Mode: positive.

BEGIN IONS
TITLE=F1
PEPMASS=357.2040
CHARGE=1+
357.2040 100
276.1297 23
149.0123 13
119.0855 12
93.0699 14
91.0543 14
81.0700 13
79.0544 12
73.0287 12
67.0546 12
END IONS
Ion formula probably C22H29O4+. A better scan would help confirm this. RT = 3.7 min.
Peak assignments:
  67.0546 C5H7+
  73.0287 C3H5O2+
  79.0544 C6H7+
  81.0700 C6H9+
  91.0543 C7H7+
  93.0699 C7H9+
  119.0855 C9H11+
  357.2040 precursor

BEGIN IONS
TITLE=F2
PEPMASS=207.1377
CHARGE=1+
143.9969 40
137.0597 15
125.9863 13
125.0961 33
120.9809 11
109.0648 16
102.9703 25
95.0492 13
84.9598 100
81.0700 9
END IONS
C13H19O2+; most likely C13H18O2 as [M+H]+. No structure assigned. Much of the strong signal is not assigned to this ion. RT = 3.3 min

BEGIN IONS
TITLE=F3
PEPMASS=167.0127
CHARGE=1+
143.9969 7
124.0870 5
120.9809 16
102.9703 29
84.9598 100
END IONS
Reads as inorganic or metal-containing ion. RT = 3.8 min

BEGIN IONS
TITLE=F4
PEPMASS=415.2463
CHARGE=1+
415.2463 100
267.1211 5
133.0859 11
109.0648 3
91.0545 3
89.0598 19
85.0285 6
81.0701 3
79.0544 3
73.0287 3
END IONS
Ion formula probably C23H36NaO5+. A better scan would help confirm this. RT = 3.7 min.
Peak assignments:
  73.0287 C3H5O2+
  79.0544 C6H7+
  81.0701 C6H9+
  85.0285 C4H5O2+
  91.0545 C7H7+
  109.0648 C7H9O+
  267.1211 C12H20NaO5+ loss of C11H16
  415.2463 precursor

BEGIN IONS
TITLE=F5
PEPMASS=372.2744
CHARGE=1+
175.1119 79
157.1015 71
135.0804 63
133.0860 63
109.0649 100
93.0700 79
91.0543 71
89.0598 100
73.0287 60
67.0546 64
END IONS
Ion formula probably C20H38NO5+. RT = 3.7 min.
Peak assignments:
  67.0546 C5H7+
  73.0287 C3H5O2+
  91.0543 C7H7+
  93.0700 C7H9+
  109.0649 C7H9O+
  135.0804 C9H11O+
  157.1015 C12H13+
  175.1119 C12H15O+ loss of C8H23NO4

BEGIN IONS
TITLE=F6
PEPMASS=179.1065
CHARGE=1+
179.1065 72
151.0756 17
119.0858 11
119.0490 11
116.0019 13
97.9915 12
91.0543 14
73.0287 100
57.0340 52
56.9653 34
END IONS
C11H15O2+; most likely C11H14O2 as [M+H]+. No structure assigned. RT = 3.6 min.
Peak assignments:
  57.0340 C3H5O+ loss of C8H10O
  73.0287 C3H5O2+ loss of C8H10
  91.0543 C7H7+ loss of C4H8O2
  119.0490 C8H7O+ loss of C3H8O
  119.0858 C9H11+ loss of C2H4O2
  151.0756 C9H11O2+ loss of C2H4
  179.1065 precursor

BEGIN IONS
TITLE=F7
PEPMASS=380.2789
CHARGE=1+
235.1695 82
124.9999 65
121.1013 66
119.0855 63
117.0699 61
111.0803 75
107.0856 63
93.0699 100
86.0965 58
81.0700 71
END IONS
Candidate ion formulas, none certain: C22H38NO4+ (score 0.89, explains 95%). Under C22H38NO4+: fragments: 235.1695 C15H23O2+, 121.1013 C9H13+, 119.0855 C9H11+, 117.0699 C9H9+, 111.0803 C7H11O+, 107.0856 C8H11+, 93.0699 C7H9+, 86.0965 C5H12N+, 81.0700 C6H9+. RT = 3.8 min

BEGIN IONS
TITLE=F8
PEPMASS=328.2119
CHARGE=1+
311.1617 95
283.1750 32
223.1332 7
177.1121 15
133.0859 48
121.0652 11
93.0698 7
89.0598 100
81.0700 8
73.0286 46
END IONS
C17H30NO5+; most likely C17H26O5 as [M+NH4]+. No structure assigned. RT = 3.3 min.
Peak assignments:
  73.0286 C3H5O2+
  81.0700 C6H9+
  93.0698 C7H9+
  121.0652 C8H9O+
  223.1332 C13H19O3+ loss of C4H11NO2

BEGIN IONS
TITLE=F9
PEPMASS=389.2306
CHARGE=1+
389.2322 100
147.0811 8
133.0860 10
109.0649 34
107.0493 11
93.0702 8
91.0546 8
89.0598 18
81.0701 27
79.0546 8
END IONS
Ion formula probably C23H33O5+. RT = 3.4 min.
Peak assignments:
  79.0546 C6H7+
  81.0701 C6H9+
  91.0546 C7H7+
  93.0702 C7H9+
  107.0493 C7H7O+
  109.0649 C7H9O+
  147.0811 C10H11O+
  389.2322 precursor

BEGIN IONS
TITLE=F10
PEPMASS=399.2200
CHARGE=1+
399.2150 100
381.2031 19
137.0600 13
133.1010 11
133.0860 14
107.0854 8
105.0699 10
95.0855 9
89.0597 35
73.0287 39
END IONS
By mass alone: 133.1010 C10H13+, 133.0860 C6H13O3+, 107.0854 C8H11+, 105.0699 C8H9+, 95.0855 C7H11+, 89.0597 C4H9O2+, 73.0287 C3H5O2+. Often a marker: 133.0860 (polyethylene glycol unit), 89.0597 (polyethylene glycol unit); isomers are possible. RT = 3.2 min

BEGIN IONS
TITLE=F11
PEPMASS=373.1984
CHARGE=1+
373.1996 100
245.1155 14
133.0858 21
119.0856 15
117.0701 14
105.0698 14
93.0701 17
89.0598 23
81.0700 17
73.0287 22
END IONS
Ion formula probably C20H30NaO5+. RT = 3.8 min.
Peak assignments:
  73.0287 C3H5O2+
  81.0700 C6H9+
  93.0701 C7H9+
  105.0698 C8H9+
  117.0701 C9H9+
  119.0856 C9H11+
  245.1155 C13H18NaO3+ loss of C7H12O2
  373.1996 precursor

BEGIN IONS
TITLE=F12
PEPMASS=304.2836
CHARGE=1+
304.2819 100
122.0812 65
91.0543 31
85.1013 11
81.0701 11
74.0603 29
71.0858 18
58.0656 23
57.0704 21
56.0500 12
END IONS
Candidate ion formulas, none certain: C17H38NO3+ (score 0.73, explains 92%). Under C17H38NO3+: fragments: 122.0812 C4H12NO3+, 91.0543 C7H7+, 85.1013 C6H13+, 81.0701 C6H9+, 74.0603 C3H8NO+, 71.0858 C5H11+, 58.0656 C3H8N+, 57.0704 C4H9+, 56.0500 C3H6N+. RT = 3.7 min

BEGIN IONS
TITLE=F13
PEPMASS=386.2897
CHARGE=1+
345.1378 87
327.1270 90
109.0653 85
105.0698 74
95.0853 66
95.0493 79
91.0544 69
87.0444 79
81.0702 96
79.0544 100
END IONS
Ion formula probably C21H40NO5+. RT = 3.3 min.
Peak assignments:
  79.0544 C6H7+
  81.0702 C6H9+
  87.0444 C4H7O2+
  91.0544 C7H7+
  95.0493 C6H7O+
  95.0853 C7H11+
  105.0698 C8H9+
  109.0653 C7H9O+
Candidates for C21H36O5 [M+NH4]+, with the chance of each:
  Carboprost, CCCCCC(C)(O)C=CC1C(O)CC(O)C1CC=CCCCC(=O)O 0.10
  none of these 0.90

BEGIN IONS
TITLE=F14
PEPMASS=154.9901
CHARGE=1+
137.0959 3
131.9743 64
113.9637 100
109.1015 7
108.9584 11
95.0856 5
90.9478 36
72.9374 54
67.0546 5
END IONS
Reads as inorganic or metal-containing ion. RT = 3.3 min

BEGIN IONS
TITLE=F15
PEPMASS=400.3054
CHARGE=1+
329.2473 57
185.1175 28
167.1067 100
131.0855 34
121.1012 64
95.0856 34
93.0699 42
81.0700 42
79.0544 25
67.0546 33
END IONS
Tentatively the lipid FA 22:3;O3 (C22H38O5, [M+NH4]+). RT = 3.6 min.
Peak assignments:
  67.0546 C5H7+
  79.0544 C6H7+
  81.0700 C6H9+
  93.0699 C7H9+
  95.0856 C7H11+
  121.1012 C9H13+
  131.0855 C10H11+
  167.1067 C10H15O2+
  185.1175 C10H17O3+
  329.2473 C22H33O2+ loss of H9NO3

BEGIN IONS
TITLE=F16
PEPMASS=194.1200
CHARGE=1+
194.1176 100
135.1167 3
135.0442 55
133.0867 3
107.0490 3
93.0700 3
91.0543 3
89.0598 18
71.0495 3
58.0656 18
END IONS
C11H16NO2+; most likely C11H15NO2 as [M+H]+. No structure assigned. RT = 3.5 min.
Peak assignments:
  58.0656 C3H8N+ loss of C8H8O2
  71.0495 C4H7O+ loss of C7H9NO
  91.0543 C7H7+ loss of C4H9NO2
  93.0700 C7H9+ loss of C4H7NO2
  107.0490 C7H7O+ loss of C4H9NO
  135.0442 C8H7O2+ loss of C3H9N
  135.1167 C10H15+ loss of CHNO2
  194.1176 precursor
Candidates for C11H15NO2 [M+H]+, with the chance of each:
  Butyl 4-aminobenzoate, CCCCOC(=O)c1ccc(N)cc1 0.20
  pentyl pyridine-4-carboxylate, CCCCCOC(=O)c1ccncc1 0.04
  none of these 0.76

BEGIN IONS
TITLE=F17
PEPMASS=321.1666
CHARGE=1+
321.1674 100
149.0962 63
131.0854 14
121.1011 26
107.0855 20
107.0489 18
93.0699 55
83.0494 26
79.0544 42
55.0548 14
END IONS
C16H26NaO5+; most likely C16H26O5 as [M+Na]+. No structure assigned. RT = 3.6 min.
Peak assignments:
  55.0548 C4H7+
  79.0544 C6H7+
  83.0494 C5H7O+
  93.0699 C7H9+
  107.0489 C7H7O+
  107.0855 C8H11+
  121.1011 C9H13+
  131.0854 C10H11+ loss of C6H15NaO5
  149.0962 C10H13O+ loss of C6H13NaO4
  321.1674 precursor

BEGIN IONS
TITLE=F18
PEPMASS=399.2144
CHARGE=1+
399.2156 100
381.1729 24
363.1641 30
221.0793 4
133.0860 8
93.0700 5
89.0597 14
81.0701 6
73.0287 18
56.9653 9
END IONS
Ion formula probably C22H32NaO5+. A better scan would help confirm this. RT = 3.7 min.
Peak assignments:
  73.0287 C3H5O2+
  81.0701 C6H9+
  93.0700 C7H9+
  221.0793 C10H14NaO4+ loss of C12H18O
  399.2156 precursor

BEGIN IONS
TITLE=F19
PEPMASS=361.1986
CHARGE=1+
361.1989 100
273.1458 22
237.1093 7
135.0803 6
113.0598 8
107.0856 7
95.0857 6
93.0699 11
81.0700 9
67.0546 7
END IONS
Ion formula probably C21H29O5+. A better scan would help confirm this. RT = 3.5 min.
Peak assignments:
  67.0546 C5H7+
  81.0700 C6H9+
  93.0699 C7H9+
  95.0857 C7H11+
  107.0856 C8H11+
  113.0598 C6H9O2+
  135.0803 C9H11O+
  361.1989 precursor

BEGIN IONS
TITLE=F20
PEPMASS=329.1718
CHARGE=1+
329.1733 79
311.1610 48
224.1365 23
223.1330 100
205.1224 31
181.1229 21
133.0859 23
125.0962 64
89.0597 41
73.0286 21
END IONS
Ion formula probably C18H26NaO4+. A better scan would help confirm this. RT = 3.2 min.
Peak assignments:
  73.0286 C3H5O2+
  125.0962 C8H13O+
  181.1229 C11H17O2+ loss of C7H9NaO2
  205.1224 C13H17O2+ loss of C5H9NaO2
  223.1330 C13H19O3+ loss of C5H7NaO
  311.1610 C18H24NaO3+ loss of H2O
  329.1733 precursor

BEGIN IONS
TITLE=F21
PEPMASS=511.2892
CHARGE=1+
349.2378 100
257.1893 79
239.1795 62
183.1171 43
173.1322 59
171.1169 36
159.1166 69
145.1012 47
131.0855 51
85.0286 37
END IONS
Tentatively the lipid MGMG 18:5 (C27H42O9, [M+H]+). RT = 3.2 min.
Peak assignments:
  85.0286 C4H5O2+
  131.0855 C10H11+
  145.1012 C11H13+
  159.1166 C12H15+
  171.1169 C13H15+
  173.1322 C13H17+
  183.1171 C14H15+
  239.1795 C18H23+
  257.1893 C18H25O+
  349.2378 C21H33O4+ loss of C6H10O5

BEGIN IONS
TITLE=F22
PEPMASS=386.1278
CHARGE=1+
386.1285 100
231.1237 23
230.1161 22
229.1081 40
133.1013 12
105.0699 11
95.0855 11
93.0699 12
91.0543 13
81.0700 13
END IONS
C18H20N5O3S+; most likely C18H19N5O3S as [M+H]+. No structure assigned. A better scan would help confirm this. RT = 3.6 min.
Peak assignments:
  81.0700 C6H9+
  91.0543 C7H7+
  93.0699 C7H9+
  95.0855 C7H11+
  105.0699 C8H9+
  133.1013 C10H13+
  229.1081 C12H13N4O+ loss of C6H7NO2S
  230.1161 C12H14N4O+•
  231.1237 C12H15N4O+ loss of C6H5NO2S
  386.1285 precursor

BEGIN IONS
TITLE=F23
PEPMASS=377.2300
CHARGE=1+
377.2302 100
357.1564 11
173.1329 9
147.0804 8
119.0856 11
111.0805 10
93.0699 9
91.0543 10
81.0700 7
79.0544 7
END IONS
Ion formula probably C22H33O5+. RT = 3.7 min.
Peak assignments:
  79.0544 C6H7+
  81.0700 C6H9+
  91.0543 C7H7+
  93.0699 C7H9+
  111.0805 C7H11O+
  119.0856 C9H11+
  147.0804 C10H11O+
  173.1329 C13H17+
  377.2302 precursor

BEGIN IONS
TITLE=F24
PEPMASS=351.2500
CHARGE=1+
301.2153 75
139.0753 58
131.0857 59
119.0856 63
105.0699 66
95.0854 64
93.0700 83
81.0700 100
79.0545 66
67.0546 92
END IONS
Tentatively the lipid MG 18:3;O (C21H36O5, [M+H-H2O]+). RT = 3.8 min.
Peak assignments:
  67.0546 C5H7+
  79.0545 C6H7+
  81.0700 C6H9+
  93.0700 C7H9+
  95.0854 C7H11+
  105.0699 C8H9+
  119.0856 C9H11+
  131.0857 C10H11+
  139.0753 C8H11O2+
  301.2153 C20H29O2+ loss of CH6O2

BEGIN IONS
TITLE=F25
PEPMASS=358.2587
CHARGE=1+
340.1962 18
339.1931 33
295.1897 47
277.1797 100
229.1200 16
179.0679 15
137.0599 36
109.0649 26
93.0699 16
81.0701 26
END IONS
Ion formula probably C19H36NO5+. RT = 3.5 min.
Peak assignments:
  81.0701 C6H9+
  93.0699 C7H9+
  109.0649 C7H9O+
  137.0599 C8H9O2+
  277.1797 C17H25O3+ loss of C2H11NO2
  295.1897 C17H27O4+ loss of C2H9NO

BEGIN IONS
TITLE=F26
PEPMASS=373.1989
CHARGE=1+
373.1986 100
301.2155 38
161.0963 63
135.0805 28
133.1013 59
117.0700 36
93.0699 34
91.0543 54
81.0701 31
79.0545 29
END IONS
C20H30NaO5+; most likely C20H30O5 as [M+Na]+. No structure assigned. A better scan would help confirm this. RT = 3.3 min.
Peak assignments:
  79.0545 C6H7+
  81.0701 C6H9+
  91.0543 C7H7+
  93.0699 C7H9+
  117.0700 C9H9+
  133.1013 C10H13+
  135.0805 C9H11O+
  161.0963 C11H13O+
  373.1986 precursor

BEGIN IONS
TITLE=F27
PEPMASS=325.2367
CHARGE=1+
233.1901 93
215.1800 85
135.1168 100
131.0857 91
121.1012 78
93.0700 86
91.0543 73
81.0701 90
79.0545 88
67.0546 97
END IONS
Probably MG 16:3, C19H32O4, as [M+H]+. RT = 3.6 min.
Peak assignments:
  67.0546 C5H7+
  79.0545 C6H7+
  81.0701 C6H9+
  91.0543 C7H7+
  93.0700 C7H9+
  121.1012 C9H13+
  131.0857 C10H11+ loss of C9H22O4
  135.1168 C10H15+ loss of C9H18O4
  215.1800 C16H23+ loss of C3H10O4
  233.1901 C16H25O+ loss of C3H8O3

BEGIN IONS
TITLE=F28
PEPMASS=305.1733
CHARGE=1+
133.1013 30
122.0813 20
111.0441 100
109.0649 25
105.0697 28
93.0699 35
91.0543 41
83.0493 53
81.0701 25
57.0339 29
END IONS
Ion formula probably C18H25O4+. RT = 3.5 min.
Peak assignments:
  57.0339 C3H5O+
  81.0701 C6H9+
  83.0493 C5H7O+
  91.0543 C7H7+
  93.0699 C7H9+
  105.0697 C8H9+
  109.0649 C7H9O+ loss of C11H16O3
  111.0441 C6H7O2+ loss of C12H18O2
  133.1013 C10H13+ loss of C8H12O4

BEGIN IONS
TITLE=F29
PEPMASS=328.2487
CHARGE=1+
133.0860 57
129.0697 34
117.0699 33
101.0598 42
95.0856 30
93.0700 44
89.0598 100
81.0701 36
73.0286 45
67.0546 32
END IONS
Ion formula probably C18H34NO4+. RT = 3.8 min.
Peak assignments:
  67.0546 C5H7+
  73.0286 C3H5O2+
  81.0701 C6H9+
  93.0700 C7H9+
  95.0856 C7H11+
  101.0598 C5H9O2+
  117.0699 C9H9+
  129.0697 C10H9+ loss of C8H25NO4

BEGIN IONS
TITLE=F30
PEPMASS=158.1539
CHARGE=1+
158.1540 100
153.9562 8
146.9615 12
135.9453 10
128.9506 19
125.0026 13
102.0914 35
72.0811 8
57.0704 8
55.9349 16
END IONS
C9H20NO+; most likely C9H19NO as [M+H]+. No structure assigned. RT = 3.3 min

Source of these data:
Source given for the study: environmental samples
Acquired on: Q Exactive
Preparation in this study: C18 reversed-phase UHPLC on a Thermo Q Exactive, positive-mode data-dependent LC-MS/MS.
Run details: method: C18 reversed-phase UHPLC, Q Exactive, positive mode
Data set: EMP 500 Metabolomics
Keywords: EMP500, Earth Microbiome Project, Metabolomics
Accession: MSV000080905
